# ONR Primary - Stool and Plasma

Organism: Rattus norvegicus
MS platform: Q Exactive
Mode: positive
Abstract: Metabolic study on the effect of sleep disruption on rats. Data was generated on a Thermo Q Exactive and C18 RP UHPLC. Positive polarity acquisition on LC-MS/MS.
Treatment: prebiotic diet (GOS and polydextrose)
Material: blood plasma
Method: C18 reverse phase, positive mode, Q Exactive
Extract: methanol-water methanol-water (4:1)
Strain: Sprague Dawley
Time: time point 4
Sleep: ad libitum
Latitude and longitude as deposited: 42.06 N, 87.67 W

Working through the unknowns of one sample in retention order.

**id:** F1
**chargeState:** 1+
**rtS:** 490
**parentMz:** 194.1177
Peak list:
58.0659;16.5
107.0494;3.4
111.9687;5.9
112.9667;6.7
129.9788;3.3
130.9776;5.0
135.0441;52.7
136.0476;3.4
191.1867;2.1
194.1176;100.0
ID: Tentatively (4-carboxyphenyl)methyl-trimethylazanium, C[N+](C)(C)Cc1ccc(C(=O)O)cc1 (C11H16NO2, [M]+).
Fragment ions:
  58.0659: C3H8N+
  107.0494: C7H7O+ loss of C4H9NO
  135.0441: C8H7O2+ loss of C3H9N
  194.1176: precursor
Structure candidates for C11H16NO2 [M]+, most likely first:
  (4-carboxyphenyl)methyl-trimethylazanium, C[N+](C)(C)Cc1ccc(C(=O)O)cc1 57%
  (3-carboxyphenyl)methyl-trimethylazanium, C[N+](C)(C)Cc1cccc(C(=O)O)c1 6%
  not listed 37%

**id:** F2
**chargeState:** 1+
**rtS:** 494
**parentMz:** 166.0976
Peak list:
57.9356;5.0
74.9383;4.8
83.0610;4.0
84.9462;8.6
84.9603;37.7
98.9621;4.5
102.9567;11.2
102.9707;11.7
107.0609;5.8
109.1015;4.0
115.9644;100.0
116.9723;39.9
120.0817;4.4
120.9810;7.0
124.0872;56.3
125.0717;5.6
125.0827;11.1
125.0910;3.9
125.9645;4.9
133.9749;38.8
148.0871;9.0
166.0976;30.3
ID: The ion is C8H12N3O+. A better scan would help confirm this. Some main peaks are unassigned, so the spectrum may be mixed.

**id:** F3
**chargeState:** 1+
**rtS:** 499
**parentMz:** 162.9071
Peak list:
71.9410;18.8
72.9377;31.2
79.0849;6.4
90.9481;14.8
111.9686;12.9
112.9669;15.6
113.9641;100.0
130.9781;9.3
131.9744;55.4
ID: Reads as inorganic or metal-containing ion.

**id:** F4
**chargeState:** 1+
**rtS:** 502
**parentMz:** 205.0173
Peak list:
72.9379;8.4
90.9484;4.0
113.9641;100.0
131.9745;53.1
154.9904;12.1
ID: Reads as inorganic or metal-containing ion.

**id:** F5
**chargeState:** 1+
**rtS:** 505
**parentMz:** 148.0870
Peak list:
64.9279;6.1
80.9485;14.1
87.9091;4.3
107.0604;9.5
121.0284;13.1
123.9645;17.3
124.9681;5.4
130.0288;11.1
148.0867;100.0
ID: Tentative composition C8H10N3+.

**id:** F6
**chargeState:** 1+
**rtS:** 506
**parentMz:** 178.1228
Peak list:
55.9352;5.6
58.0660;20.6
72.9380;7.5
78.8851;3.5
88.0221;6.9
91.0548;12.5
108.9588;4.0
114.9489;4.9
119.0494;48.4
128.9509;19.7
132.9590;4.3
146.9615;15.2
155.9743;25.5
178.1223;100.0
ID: The ion is C11H16NO+.

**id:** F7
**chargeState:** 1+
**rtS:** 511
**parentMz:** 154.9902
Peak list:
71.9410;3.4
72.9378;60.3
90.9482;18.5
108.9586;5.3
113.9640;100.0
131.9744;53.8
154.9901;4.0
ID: Reads as inorganic or metal-containing ion.

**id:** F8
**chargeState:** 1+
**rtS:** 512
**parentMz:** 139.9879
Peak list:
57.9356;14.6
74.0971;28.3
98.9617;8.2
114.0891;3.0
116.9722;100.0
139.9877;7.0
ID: Reads as inorganic or metal-containing ion.

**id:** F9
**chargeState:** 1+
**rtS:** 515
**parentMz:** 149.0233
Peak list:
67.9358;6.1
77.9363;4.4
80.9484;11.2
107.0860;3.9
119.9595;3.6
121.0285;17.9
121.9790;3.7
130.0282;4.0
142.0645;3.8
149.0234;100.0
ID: Tentative composition C8H5O3+.

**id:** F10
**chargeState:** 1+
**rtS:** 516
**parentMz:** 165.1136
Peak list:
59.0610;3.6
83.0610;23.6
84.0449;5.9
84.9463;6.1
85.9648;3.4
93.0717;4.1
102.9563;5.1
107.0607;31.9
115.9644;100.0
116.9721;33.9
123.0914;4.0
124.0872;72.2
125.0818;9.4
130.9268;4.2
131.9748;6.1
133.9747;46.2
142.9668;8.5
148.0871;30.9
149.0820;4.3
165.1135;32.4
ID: Tentative composition C8H13N4+.

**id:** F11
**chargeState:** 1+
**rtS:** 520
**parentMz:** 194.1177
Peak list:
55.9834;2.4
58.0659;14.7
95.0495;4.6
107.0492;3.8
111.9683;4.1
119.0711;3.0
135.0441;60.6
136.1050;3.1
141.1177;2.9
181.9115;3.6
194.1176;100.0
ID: Tentatively (4-carboxyphenyl)methyl-trimethylazanium, C[N+](C)(C)Cc1ccc(C(=O)O)cc1 (C11H16NO2, [M]+).
Fragment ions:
  58.0659: C3H8N+
  95.0495: C6H7O+ loss of C5H9NO
  107.0492: C7H7O+ loss of C4H9NO
  135.0441: C8H7O2+ loss of C3H9N
  194.1176: precursor
Structure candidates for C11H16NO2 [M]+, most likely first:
  (4-carboxyphenyl)methyl-trimethylazanium, C[N+](C)(C)Cc1ccc(C(=O)O)cc1 57%
  (3-carboxyphenyl)methyl-trimethylazanium, C[N+](C)(C)Cc1cccc(C(=O)O)c1 6%
  not listed 37%

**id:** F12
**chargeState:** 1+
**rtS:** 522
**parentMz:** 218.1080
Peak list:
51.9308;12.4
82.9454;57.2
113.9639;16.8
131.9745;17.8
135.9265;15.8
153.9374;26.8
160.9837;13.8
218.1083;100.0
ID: Reads as inorganic or metal-containing ion. A better scan would help confirm this.

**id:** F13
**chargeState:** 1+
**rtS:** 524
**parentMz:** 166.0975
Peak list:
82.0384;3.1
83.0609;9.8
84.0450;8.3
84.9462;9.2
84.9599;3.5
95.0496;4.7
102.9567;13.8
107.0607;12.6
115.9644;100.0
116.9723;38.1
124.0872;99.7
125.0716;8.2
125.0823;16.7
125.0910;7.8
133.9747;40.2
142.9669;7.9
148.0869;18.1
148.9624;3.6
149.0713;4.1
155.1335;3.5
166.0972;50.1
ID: The ion is C8H12N3O+. A better scan would help confirm this.

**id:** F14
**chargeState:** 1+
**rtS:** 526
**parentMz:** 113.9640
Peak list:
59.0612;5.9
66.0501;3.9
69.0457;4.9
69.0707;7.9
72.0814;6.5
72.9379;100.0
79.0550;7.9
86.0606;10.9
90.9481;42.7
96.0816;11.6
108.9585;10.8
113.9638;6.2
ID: Likely iron adduct ion: FeC2H4NO+.

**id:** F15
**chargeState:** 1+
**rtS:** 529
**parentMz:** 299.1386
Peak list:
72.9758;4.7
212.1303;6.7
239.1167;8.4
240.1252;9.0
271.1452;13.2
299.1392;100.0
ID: Tentative composition C17H19N2O3+. A better scan would help confirm this.
Fragment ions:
  212.1303: C14H16N2+•
  240.1252: C15H16N2O+•
  271.1452: C16H19N2O2+ loss of CO
  299.1392: precursor
